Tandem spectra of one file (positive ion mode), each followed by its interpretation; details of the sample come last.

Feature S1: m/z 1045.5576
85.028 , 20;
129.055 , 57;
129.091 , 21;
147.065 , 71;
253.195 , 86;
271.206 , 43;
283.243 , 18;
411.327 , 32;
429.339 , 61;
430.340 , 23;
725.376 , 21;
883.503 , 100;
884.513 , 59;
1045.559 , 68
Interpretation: [M+H-H2O]+ of C52H86O22; a weak lead is Methylprotodioscin, COC1(CCC(C)COC2OC(CO)C(O)C(O)C2O)OC2CC3C4CC=C5CC(OC6OC(CO)C(OC7OC(C)C(O)C(O)C7O)C(O)C6OC6OC(C)C(O)C(O)C6O)CCC5(C)C4CCC3(C)C2C1C or something close to it. Likely class: Steroids and steroid derivatives. Observed at 4.9 min.
Peak assignments: 85.028 = C4H5O2+; 129.055 = C6H9O3+; 129.091 = C7H13O2+; 147.065 = C6H11O4+; 253.195 = C19H25+; 271.206 = C19H27O+; 283.243 = C21H31+; 411.327 = C28H43O2+; 429.339 = C28H45O3+; 883.503 = C46H75O16+ loss of C6H10O5; 1045.559 = C52H85O21+ (precursor)
Possible structures for C52H86O22 [M+H-H2O]+ (probability): CC(CCCC1(O)OC2CC3C4CC=C5CC(OC6OC(CO)C(OC7OC(C)C(O)C(O)C7O)C(O)C6OC6OC(C)C(O)C(O)C6O)CCC5(C)C4CCC3(C)C2C1C)COC1OC(CO)C(O)C(O)C1O (0.07); Methylprotodioscin, COC1(CCC(C)COC2OC(CO)C(O)C(O)C2O)OC2CC3C4CC=C5CC(OC6OC(CO)C(OC7OC(C)C(O)C(O)C7O)C(O)C6OC6OC(C)C(O)C(O)C6O)CCC5(C)C4CCC3(C)C2C1C (0.06); something else (0.87)

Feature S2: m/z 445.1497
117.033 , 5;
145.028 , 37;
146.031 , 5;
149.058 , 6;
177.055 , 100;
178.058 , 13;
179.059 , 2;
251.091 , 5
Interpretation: [M+H]+ of C23H24O9; best candidate, uncertain: Diferuloyl glycerol, COc1cc(C=CC(=O)OCC(O)COC(=O)C=Cc2ccc(O)c(OC)c2)ccc1O. Likely class: Cinnamic acids and derivatives. Observed at 5.2 min.
Peak assignments: 117.033 = C8H5O+; 145.028 = C9H5O2+; 149.058 = C9H9O2+; 177.055 = C10H9O3+; 251.091 = C13H15O5+ loss of C10H10O4
Possible structures for C23H24O9 [M+H]+ (probability): Diferuloyl glycerol, COc1cc(C=CC(=O)OCC(O)COC(=O)C=Cc2ccc(O)c(OC)c2)ccc1O (0.61); 1,2-diferuloyl-glycerol, COc1cc(C=CC(=O)OCC(CO)OC(=O)C=Cc2ccc(O)c(OC)c2)ccc1O (0.26); something else (0.13)

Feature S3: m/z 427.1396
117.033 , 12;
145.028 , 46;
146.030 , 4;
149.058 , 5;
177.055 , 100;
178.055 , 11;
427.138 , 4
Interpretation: Tentative composition C23H23O8+. Observed at 5.3 min.
Peak assignments: 117.033 = C8H5O+; 145.028 = C9H5O2+; 149.058 = C9H9O2+; 177.055 = C10H9O3+; 427.138 = C23H23O8+ (precursor)
Possible structures (probability): Diferuloyl glycerol, COc1cc(C=CC(=O)OCC(O)COC(=O)C=Cc2ccc(O)c(OC)c2)ccc1O as [M+H-H2O]+ (0.24); COc1cc(C=CC(=O)C(CC(=O)O)=C(O)C=Cc2ccc(O)c(OC)c2)ccc1O as [M+H]+ (0.05); 1,2-diferuloyl-glycerol, COc1cc(C=CC(=O)OCC(CO)OC(=O)C=Cc2ccc(O)c(OC)c2)ccc1O as [M+H-H2O]+ (0.04); something else (0.67)

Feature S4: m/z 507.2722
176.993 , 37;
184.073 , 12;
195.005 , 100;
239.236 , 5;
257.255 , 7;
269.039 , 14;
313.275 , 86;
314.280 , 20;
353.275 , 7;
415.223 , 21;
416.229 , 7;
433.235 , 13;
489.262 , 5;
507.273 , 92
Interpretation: Probably LPG 16:0, C22H45O9P, as [M+Na]+. Observed at 7.2 min.
Peak assignments: 239.236 = C16H31O+; 313.275 = C19H37O3+ loss of C3H8NaO6P; 489.262 = C22H43NaO8P+ loss of H2O; 507.273 = C22H45NaO9P+ (precursor)

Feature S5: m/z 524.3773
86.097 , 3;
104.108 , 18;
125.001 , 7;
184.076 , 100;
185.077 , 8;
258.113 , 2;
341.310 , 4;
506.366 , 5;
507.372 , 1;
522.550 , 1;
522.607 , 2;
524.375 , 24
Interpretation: Ion formula C26H55NO7P+; adduct and structure open. Likely class: Glycerophospholipids. A better scan would help confirm this. Observed at 7.7 min.
Peak assignments: 104.108 = C5H14NO+; 125.001 = C2H6O4P+; 184.076 = C12H10NO+; 524.375 = C26H55NO7P+ (precursor)

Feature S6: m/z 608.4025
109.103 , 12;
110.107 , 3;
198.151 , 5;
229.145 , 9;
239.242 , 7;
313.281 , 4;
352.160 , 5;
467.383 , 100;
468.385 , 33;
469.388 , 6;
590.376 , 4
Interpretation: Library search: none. No formula scored well. Precursor loses C2H8NO4P to 467.383. Fragments with one fitting formula: 109.103 C8H13+. Observed at 8.0 min.

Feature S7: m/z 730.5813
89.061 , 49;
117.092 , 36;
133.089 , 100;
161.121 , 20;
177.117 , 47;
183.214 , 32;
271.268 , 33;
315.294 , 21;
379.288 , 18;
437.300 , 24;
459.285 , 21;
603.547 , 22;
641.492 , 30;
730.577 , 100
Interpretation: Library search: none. No formula scored well. Fragments with one fitting formula: 89.061 C4H9O2+. Observed at 8.6 min.

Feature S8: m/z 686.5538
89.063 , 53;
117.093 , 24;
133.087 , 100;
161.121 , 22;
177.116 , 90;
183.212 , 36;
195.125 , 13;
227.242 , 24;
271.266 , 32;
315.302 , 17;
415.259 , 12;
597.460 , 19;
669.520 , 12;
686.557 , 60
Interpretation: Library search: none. No formula scored well. Precursor loses NH3 to 669.520. Observed at 8.7 min.

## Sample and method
Source given for the study: food metagenome
Acquired on: maXis
Preparation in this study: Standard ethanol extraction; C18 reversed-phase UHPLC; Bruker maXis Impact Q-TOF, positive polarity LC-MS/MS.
Run details: treatment: raw; extract: ethanol; method: C18 RP-UHPLC, positive mode, maXis Impact; material: white asparagus
Study: GFOP - Food - Plate12 fruit vegetable
